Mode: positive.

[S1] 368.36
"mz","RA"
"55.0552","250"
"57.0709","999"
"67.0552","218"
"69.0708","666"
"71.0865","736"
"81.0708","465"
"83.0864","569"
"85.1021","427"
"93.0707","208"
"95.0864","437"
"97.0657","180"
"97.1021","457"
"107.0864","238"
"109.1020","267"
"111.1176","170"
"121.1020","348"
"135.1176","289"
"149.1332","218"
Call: By mass alone: 149.1332 C11H17+, 111.1176 C8H15+, 109.1020 C8H13+, 107.0864 C8H11+, 97.1021 C7H13+, 97.0657 C6H9O+, 95.0864 C7H11+, 93.0707 C7H9+, 85.1021 C6H13+, 83.0864 C6H11+, 81.0708 C6H9+, 71.0865 C5H11+, 69.0708 C5H9+, 67.0552 C5H7+, 57.0709 C4H9+, 55.0552 C4H7+. Retention time: 491 s.

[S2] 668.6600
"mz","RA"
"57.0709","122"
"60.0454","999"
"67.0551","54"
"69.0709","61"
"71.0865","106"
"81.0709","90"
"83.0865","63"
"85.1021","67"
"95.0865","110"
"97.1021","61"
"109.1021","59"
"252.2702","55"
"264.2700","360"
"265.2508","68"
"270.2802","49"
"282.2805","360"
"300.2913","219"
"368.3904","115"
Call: By mass alone: 109.1021 C8H13+, 97.1021 C7H13+, 95.0865 C7H11+, 85.1021 C6H13+, 83.0865 C6H11+, 81.0709 C6H9+, 71.0865 C5H11+, 69.0709 C5H9+, 67.0551 C5H7+, 60.0454 C2H6NO+. Retention time: 505 s.

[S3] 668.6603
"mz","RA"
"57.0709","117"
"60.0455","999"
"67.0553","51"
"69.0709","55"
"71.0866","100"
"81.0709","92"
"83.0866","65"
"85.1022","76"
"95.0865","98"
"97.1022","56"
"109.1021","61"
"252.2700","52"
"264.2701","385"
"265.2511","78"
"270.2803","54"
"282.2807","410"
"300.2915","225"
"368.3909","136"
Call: By mass alone: 109.1021 C8H13+, 97.1022 C7H13+, 95.0865 C7H11+, 85.1022 C6H13+, 83.0866 C6H11+, 81.0709 C6H9+, 71.0866 C5H11+. Retention time: 508 s.

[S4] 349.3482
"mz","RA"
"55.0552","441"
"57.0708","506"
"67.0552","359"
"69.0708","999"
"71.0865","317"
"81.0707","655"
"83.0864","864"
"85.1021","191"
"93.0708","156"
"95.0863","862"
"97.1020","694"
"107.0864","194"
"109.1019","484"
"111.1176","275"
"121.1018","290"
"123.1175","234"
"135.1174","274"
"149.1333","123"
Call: By mass alone: 149.1333 C11H17+, 111.1176 C8H15+, 109.1019 C8H13+, 107.0864 C8H11+, 97.1020 C7H13+, 95.0863 C7H11+, 93.0708 C7H9+, 85.1021 C6H13+, 83.0864 C6H11+, 81.0707 C6H9+, 71.0865 C5H11+, 69.0708 C5H9+, 67.0552 C5H7+, 57.0708 C4H9+, 55.0552 C4H7+. Retention time: 489 s.

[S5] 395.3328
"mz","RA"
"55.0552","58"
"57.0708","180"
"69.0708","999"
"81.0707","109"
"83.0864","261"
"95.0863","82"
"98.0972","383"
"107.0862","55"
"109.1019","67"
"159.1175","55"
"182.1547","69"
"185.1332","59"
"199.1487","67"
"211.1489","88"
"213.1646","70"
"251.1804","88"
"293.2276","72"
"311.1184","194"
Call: By mass alone: 109.1019 C8H13+, 107.0862 C8H11+, 98.0972 C6H12N+, 95.0863 C7H11+, 83.0864 C6H11+, 81.0707 C6H9+, 69.0708 C5H9+, 57.0708 C4H9+, 55.0552 C4H7+. Retention time: 492 s.

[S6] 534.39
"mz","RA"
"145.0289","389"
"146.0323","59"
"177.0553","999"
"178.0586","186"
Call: Tentative composition C32H53O6+. The selected precursor is its M+1 isotope peak. Estimated probability 0.50. Retention time: 502 s.

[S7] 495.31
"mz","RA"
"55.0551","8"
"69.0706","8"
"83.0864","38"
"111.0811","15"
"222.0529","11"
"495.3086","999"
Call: By mass alone: 111.0811 C7H11O+, 83.0864 C6H11+, 69.0706 C5H9+, 55.0551 C4H7+. Retention time: 493 s.

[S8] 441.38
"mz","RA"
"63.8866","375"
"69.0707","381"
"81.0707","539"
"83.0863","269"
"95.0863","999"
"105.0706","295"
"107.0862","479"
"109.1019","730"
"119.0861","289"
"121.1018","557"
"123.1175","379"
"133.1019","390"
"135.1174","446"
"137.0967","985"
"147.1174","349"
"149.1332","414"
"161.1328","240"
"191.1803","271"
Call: By mass alone: 149.1332 C11H17+, 137.0967 C9H13O+, 119.0861 C9H11+, 109.1019 C8H13+, 107.0862 C8H11+, 105.0706 C8H9+, 95.0863 C7H11+, 83.0863 C6H11+, 81.0707 C6H9+, 69.0707 C5H9+. Retention time: 492 s.

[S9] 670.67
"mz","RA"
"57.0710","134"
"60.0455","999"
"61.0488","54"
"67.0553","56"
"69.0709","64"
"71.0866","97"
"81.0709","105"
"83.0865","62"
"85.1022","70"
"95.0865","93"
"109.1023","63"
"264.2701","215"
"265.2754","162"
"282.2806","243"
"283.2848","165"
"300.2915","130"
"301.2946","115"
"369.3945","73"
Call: By mass alone: 109.1023 C8H13+, 95.0865 C7H11+, 85.1022 C6H13+, 83.0865 C6H11+, 81.0709 C6H9+, 71.0866 C5H11+, 69.0709 C5H9+. Retention time: 506 s.

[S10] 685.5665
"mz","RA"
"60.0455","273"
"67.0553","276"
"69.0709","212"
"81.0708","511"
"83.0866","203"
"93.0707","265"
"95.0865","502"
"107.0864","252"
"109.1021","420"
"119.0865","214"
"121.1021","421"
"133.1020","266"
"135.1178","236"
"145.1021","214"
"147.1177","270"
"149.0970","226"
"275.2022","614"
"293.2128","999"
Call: Tentative composition C36H78NO10+. The selected precursor is its M+1 isotope peak. Estimated probability 0.61. Retention time: 506 s.

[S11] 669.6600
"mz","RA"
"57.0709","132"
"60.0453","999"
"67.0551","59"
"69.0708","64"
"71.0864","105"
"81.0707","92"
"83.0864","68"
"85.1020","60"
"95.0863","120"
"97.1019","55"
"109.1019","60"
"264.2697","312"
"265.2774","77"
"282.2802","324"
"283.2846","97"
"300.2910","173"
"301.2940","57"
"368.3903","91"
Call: A weak lead: Cer 42:0;O3, C42H85NO4, [M+H]+. The selected precursor is its M+1 isotope peak. Estimated probability 0.68. Retention time: 502 s.

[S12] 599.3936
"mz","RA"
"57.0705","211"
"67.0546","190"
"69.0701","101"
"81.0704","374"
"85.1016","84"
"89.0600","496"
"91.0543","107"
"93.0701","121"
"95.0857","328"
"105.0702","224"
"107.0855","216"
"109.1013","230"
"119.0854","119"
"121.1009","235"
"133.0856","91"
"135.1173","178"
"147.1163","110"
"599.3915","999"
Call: By mass alone: 119.0854 C9H11+, 109.1013 C8H13+, 107.0855 C8H11+, 105.0702 C8H9+, 95.0857 C7H11+, 93.0701 C7H9+, 91.0543 C7H7+, 89.0600 C4H9O2+, 85.1016 C6H13+, 81.0704 C6H9+, 69.0701 C5H9+, 67.0546 C5H7+, 57.0705 C4H9+. Commonly read as 91.0543 (benzyl or tropylium), 89.0600 (polyethylene glycol unit), though other structures fit. Retention time: 498 s.

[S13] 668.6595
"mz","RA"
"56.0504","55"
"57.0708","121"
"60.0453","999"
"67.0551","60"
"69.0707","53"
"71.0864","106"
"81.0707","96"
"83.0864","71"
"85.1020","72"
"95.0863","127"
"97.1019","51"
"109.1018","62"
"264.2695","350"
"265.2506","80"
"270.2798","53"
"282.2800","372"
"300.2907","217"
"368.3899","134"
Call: By mass alone: 109.1018 C8H13+, 97.1019 C7H13+, 95.0863 C7H11+, 85.1020 C6H13+, 83.0864 C6H11+, 81.0707 C6H9+, 71.0864 C5H11+, 69.0707 C5H9+, 67.0551 C5H7+, 60.0453 C2H6NO+, 57.0708 C4H9+, 56.0504 C3H6N+. Retention time: 501 s.

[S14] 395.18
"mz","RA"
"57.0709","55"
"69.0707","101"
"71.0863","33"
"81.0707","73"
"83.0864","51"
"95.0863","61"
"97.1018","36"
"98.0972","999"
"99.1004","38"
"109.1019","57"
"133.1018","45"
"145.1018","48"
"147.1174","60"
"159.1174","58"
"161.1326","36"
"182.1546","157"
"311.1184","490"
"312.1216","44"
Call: By mass alone: 109.1019 C8H13+, 98.0972 C6H12N+, 95.0863 C7H11+, 83.0864 C6H11+, 81.0707 C6H9+, 69.0707 C5H9+, 57.0709 C4H9+. Retention time: 503 s.

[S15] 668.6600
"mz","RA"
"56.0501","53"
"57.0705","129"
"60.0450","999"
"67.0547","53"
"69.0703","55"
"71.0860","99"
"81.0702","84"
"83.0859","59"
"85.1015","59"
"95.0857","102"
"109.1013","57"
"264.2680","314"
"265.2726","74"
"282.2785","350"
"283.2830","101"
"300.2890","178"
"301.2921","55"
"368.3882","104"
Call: By mass alone: 109.1013 C8H13+, 95.0857 C7H11+, 85.1015 C6H13+, 83.0859 C6H11+, 81.0702 C6H9+, 71.0860 C5H11+, 69.0703 C5H9+, 67.0547 C5H7+, 60.0450 C2H6NO+, 57.0705 C4H9+, 56.0501 C3H6N+. Retention time: 505 s.

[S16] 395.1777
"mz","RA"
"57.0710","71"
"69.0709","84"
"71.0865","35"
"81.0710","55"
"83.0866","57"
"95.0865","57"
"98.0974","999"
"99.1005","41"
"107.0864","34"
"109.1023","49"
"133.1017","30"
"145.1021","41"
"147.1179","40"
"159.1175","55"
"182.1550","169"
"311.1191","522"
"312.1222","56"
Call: By mass alone: 98.0974 C6H12N+, 95.0865 C7H11+, 83.0866 C6H11+, 81.0710 C6H9+, 69.0709 C5H9+. Retention time: 508 s.

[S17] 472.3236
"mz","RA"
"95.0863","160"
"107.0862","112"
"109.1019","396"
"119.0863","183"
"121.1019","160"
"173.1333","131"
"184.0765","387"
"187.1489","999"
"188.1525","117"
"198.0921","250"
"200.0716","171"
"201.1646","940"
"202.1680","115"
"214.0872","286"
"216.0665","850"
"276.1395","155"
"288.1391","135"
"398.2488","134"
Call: By mass alone: 173.1333 C13H17+, 119.0863 C9H11+, 109.1019 C8H13+, 107.0862 C8H11+, 95.0863 C7H11+. Retention time: 493 s.

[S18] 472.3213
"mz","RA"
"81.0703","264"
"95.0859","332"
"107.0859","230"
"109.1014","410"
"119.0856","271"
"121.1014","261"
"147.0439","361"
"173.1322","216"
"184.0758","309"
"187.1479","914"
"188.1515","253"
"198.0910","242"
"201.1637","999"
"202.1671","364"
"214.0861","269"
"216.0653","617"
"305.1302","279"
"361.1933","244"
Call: By mass alone: 173.1322 C13H17+, 119.0856 C9H11+, 109.1014 C8H13+, 107.0859 C8H11+, 95.0859 C7H11+, 81.0703 C6H9+. Retention time: 497 s.

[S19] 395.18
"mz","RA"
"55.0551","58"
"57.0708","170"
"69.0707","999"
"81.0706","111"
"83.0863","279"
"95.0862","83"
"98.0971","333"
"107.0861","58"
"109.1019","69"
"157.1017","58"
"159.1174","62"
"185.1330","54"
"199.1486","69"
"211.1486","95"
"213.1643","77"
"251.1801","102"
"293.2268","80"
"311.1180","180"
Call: By mass alone: 157.1017 C12H13+, 109.1019 C8H13+, 107.0861 C8H11+, 98.0971 C6H12N+, 95.0862 C7H11+, 83.0863 C6H11+, 81.0706 C6H9+, 69.0707 C5H9+, 57.0708 C4H9+, 55.0551 C4H7+. Retention time: 494 s.

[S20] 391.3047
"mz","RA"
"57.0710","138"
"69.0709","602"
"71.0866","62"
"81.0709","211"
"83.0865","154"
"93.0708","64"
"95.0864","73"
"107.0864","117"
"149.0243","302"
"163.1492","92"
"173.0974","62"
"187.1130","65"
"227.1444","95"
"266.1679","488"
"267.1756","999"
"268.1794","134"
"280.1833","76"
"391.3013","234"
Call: By mass alone: 163.1492 C12H19+, 107.0864 C8H11+, 95.0864 C7H11+, 93.0708 C7H9+, 83.0865 C6H11+, 81.0709 C6H9+, 71.0866 C5H11+, 69.0709 C5H9+. Retention time: 506 s.

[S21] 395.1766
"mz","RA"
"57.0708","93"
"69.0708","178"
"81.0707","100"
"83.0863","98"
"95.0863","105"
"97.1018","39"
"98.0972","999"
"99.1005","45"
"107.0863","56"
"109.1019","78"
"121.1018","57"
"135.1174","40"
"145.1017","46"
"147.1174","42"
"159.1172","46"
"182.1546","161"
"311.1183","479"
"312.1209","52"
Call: By mass alone: 109.1019 C8H13+, 107.0863 C8H11+, 98.0972 C6H12N+, 95.0863 C7H11+, 83.0863 C6H11+, 81.0707 C6H9+, 69.0708 C5H9+, 57.0708 C4H9+. Retention time: 490 s.

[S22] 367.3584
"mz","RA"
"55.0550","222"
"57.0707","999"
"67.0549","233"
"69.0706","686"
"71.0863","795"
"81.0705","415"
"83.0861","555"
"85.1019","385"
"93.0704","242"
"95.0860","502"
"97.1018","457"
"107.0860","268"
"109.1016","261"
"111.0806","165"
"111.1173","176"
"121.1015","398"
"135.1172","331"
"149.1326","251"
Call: By mass alone: 149.1326 C11H17+, 111.1173 C8H15+, 109.1016 C8H13+, 107.0860 C8H11+, 97.1018 C7H13+, 95.0860 C7H11+, 93.0704 C7H9+, 85.1019 C6H13+, 83.0861 C6H11+, 81.0705 C6H9+, 71.0863 C5H11+, 69.0706 C5H9+, 67.0549 C5H7+, 57.0707 C4H9+, 55.0550 C4H7+. Retention time: 495 s.

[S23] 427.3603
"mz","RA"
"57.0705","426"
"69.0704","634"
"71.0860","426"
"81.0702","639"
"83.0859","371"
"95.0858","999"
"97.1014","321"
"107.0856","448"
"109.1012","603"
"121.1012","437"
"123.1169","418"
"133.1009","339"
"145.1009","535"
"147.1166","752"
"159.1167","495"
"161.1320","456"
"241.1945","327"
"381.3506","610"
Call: By mass alone: 109.1012 C8H13+, 107.0856 C8H11+, 97.1014 C7H13+, 95.0858 C7H11+, 83.0859 C6H11+, 81.0702 C6H9+, 71.0860 C5H11+, 69.0704 C5H9+, 57.0705 C4H9+. Retention time: 505 s.

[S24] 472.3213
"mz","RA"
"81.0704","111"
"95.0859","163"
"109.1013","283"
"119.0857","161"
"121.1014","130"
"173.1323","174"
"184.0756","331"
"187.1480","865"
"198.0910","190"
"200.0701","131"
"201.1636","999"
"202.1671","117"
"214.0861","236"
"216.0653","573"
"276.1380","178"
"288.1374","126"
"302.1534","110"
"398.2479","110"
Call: By mass alone: 173.1323 C13H17+, 119.0857 C9H11+, 109.1013 C8H13+, 95.0859 C7H11+, 81.0704 C6H9+. Retention time: 496 s.

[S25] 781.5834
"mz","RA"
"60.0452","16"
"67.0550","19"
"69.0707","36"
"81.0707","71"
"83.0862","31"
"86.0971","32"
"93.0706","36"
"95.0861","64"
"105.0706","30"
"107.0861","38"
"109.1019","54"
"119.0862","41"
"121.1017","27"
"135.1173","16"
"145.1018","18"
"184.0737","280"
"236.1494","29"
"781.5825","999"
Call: By mass alone: 119.0862 C9H11+, 109.1019 C8H13+, 107.0861 C8H11+, 105.0706 C8H9+, 95.0861 C7H11+, 93.0706 C7H9+, 86.0971 C5H12N+, 83.0862 C6H11+, 81.0707 C6H9+, 69.0707 C5H9+, 67.0550 C5H7+, 60.0452 C2H6NO+. Retention time: 495 s.

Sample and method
Source: Euphorbiaceae
Mass spectrometer: Q-Exactive Plus
Preparation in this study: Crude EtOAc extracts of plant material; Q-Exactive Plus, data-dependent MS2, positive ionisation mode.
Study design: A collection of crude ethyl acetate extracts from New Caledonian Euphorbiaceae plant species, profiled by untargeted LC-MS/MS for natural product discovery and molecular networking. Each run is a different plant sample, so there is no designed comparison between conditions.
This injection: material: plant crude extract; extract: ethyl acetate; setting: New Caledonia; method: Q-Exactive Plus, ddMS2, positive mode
Study: New Caledonian Euphorbiaceae part1
Tags: euphorbiaceae, new-caledonia
